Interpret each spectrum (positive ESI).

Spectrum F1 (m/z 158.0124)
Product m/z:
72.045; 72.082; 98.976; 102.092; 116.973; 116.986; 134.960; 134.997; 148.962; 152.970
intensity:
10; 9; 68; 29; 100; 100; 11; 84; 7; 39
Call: Likely inorganic or metal-containing ion. Eluted at 481 s.

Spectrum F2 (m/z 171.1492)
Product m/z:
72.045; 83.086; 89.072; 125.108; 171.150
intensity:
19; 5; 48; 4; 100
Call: Small ions: 125.108 C7H13N2+, 89.072 C3H9N2O+, 83.086 C6H11+, 72.045 C3H6NO+. No formula scored well. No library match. Eluted at 477 s.

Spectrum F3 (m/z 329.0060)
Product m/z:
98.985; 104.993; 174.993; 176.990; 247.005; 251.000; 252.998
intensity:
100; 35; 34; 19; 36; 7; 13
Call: No formula scored well. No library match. Eluted at 468 s.

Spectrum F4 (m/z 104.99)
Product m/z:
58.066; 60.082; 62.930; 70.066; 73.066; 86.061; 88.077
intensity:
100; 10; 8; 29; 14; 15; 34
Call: No formula scored well. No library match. Eluted at 493 s.

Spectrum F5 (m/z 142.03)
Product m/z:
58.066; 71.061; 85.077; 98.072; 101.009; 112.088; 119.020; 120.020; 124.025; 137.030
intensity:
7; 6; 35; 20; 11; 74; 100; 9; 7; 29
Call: No formula scored well. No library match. Eluted at 499 s.

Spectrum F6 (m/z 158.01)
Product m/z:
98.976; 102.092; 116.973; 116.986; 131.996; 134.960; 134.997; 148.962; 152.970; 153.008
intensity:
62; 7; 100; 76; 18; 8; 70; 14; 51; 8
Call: Likely inorganic or metal-containing ion. Eluted at 459 s.

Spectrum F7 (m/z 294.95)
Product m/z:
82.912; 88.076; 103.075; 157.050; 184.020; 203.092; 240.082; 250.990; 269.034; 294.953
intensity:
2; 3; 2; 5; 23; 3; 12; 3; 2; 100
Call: Small ions: 88.076 C4H10NO+. No formula scored well. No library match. Eluted at 487 s.

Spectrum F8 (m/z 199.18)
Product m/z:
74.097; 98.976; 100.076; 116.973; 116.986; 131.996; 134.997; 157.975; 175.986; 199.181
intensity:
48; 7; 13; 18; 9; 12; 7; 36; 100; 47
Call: Small ions: 100.076 C5H10NO+, 74.097 C4H12N+. No formula scored well. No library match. Eluted at 472 s.

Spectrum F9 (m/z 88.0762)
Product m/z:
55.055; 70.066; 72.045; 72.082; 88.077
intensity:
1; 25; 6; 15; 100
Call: Small ions: 72.082 C4H10N+. No formula scored well. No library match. Eluted at 488 s.

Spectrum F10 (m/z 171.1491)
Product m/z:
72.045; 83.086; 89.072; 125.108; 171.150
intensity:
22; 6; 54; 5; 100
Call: Small ions: 125.108 C7H13N2+, 89.072 C3H9N2O+, 83.086 C6H11+, 72.045 C3H6NO+. No formula scored well. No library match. Eluted at 497 s.

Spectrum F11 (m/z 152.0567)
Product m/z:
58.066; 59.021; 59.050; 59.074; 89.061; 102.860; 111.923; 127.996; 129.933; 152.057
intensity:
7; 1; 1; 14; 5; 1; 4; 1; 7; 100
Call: Small ions: 89.061 C4H9O2+. No formula scored well. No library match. Eluted at 465 s.

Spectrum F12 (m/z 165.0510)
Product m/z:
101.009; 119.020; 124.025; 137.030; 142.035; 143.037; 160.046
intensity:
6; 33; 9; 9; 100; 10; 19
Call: Probably not a sample metabolite as such: magnesium adduct ion, MgC6H9N2O2+. Eluted at 460 s.

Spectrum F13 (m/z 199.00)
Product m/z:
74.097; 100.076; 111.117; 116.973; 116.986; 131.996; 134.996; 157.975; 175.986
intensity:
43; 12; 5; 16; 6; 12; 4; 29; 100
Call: Likely metal adduct ion. Eluted at 469 s.

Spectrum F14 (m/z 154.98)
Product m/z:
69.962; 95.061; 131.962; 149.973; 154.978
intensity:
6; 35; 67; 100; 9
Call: Likely inorganic or metal-containing ion. Eluted at 448 s.

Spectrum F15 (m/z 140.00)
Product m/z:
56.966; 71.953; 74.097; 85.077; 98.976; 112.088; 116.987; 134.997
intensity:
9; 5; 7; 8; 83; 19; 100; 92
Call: Likely inorganic or metal-containing ion. Eluted at 451 s.

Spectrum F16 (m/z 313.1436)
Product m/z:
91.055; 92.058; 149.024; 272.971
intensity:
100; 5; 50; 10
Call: Small ions: 91.055 C7H7+. No formula scored well. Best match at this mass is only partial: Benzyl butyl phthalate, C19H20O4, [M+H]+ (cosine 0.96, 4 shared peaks). Eluted at 484 s.

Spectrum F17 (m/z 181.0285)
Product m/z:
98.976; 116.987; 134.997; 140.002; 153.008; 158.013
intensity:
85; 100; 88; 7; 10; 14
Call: Probably not a sample metabolite as such: calcium adduct ion, CaC6H9N2O2+. Eluted at 475 s.

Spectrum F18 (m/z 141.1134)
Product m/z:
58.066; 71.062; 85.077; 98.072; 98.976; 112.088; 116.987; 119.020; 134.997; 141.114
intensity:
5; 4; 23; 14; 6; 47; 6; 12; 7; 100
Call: Small ions: 85.077 C4H9N2+. No formula scored well. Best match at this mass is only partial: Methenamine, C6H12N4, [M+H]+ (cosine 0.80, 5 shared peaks). Eluted at 484 s.

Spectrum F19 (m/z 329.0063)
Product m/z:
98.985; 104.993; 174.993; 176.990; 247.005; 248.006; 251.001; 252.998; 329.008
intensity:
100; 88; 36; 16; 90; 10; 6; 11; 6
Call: No formula scored well. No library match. Eluted at 502 s.

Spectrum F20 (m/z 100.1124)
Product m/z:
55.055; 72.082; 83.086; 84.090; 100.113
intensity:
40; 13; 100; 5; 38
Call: Small ions: 83.086 C6H11+. No formula scored well. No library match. Eluted at 481 s.

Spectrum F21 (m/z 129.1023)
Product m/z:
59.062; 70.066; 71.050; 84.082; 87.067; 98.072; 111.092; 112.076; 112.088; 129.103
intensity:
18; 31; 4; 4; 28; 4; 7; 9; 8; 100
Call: Small ions: 112.076 C6H10NO+, 111.092 C6H11N2+, 84.082 C5H10N+. No formula scored well. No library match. Eluted at 497 s.

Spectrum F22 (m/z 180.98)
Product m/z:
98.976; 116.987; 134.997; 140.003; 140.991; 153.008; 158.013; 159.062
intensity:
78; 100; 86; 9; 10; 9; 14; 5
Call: Probably not a sample metabolite as such: calcium adduct ion, CaC4H3N3O3+. Eluted at 451 s.

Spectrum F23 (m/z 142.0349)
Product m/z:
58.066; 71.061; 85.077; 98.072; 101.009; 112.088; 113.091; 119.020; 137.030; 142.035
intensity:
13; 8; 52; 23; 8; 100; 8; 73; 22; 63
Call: No formula scored well. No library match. Eluted at 468 s.

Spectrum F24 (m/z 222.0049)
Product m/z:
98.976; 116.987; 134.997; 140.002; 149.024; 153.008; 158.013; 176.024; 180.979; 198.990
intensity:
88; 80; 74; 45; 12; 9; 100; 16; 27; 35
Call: Probably not a sample metabolite as such: calcium adduct ion, CaC6H9NO4Na+. Eluted at 504 s.

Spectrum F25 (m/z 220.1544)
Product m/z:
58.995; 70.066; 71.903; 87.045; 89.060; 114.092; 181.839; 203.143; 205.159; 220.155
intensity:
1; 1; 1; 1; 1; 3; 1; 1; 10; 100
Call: Small ions: 114.092 C6H12NO+, 89.060 C4H9O2+, 87.045 C4H7O2+. No formula scored well. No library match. Eluted at 489 s.

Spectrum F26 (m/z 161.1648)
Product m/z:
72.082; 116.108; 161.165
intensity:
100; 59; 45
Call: Small ions: 116.108 C6H14NO+, 72.082 C4H10N+. No formula scored well. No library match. Eluted at 498 s.

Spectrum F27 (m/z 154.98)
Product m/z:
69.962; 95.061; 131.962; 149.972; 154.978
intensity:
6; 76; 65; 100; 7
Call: Likely inorganic or metal-containing ion. Eluted at 480 s.

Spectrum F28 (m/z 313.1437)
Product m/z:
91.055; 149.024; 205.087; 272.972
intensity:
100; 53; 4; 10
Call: Small ions: 91.055 C7H7+. No formula scored well. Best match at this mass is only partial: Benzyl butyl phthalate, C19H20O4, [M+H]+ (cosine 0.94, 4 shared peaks). Eluted at 449 s.

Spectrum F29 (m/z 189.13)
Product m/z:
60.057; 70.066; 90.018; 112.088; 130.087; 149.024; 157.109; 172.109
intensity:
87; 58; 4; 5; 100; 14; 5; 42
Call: No formula scored well. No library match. Eluted at 500 s.

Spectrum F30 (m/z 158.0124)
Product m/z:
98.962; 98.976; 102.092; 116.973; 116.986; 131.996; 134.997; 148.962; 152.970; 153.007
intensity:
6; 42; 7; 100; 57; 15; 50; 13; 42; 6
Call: Likely inorganic or metal-containing ion. Eluted at 435 s.

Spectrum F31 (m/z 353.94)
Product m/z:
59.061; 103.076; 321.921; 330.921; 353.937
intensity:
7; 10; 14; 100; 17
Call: Likely inorganic or metal-containing ion. Eluted at 492 s.

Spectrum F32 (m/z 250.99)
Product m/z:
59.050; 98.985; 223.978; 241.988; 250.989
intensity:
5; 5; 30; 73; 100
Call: Likely inorganic or metal-containing ion. Eluted at 452 s.

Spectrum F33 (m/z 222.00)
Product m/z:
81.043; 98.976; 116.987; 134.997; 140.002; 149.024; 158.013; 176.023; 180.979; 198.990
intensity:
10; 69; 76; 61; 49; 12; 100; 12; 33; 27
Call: Likely metal adduct ion. Eluted at 452 s.

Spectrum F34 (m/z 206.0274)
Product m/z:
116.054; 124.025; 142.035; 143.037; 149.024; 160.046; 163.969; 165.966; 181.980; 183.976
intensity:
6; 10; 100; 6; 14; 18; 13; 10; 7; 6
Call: Probably not a sample metabolite as such: magnesium adduct ion, MgC5H10O7+. Eluted at 440 s.

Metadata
Mass spectrometer: Q Exactive
Preparation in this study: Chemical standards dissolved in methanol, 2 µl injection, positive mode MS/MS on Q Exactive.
Extract: methanol
Run type: standard
Material: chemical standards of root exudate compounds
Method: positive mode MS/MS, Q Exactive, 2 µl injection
Data set: Library of exudate compounds
